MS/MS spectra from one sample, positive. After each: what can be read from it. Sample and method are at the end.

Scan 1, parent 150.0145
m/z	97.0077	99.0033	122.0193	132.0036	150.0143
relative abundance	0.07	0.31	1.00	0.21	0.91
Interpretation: Losses from the precursor: H2O to 132.0036, CO to 122.0193. No formula scored well. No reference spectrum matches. tR 8.4 min.

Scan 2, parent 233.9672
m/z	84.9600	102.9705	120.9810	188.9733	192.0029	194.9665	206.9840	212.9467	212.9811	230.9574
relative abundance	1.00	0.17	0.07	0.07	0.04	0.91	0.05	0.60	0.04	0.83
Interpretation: Likely inorganic or metal-containing ion. tR 8.2 min.

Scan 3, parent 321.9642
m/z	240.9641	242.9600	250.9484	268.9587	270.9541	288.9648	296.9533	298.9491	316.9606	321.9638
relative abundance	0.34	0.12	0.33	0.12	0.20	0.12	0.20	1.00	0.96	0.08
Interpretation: Likely inorganic or metal-containing ion. tR 8.2 min.

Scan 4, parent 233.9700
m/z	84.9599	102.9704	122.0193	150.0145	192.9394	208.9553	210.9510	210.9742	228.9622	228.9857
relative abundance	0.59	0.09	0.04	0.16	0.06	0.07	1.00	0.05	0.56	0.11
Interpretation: Likely inorganic or metal-containing ion. tR 8.7 min.

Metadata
Mass spectrometer: Q-Exactive
Study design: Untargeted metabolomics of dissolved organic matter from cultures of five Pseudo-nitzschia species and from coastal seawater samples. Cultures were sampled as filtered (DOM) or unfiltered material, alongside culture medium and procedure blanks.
Run type: blank
Project: Pseudonitzschia Metabolomes
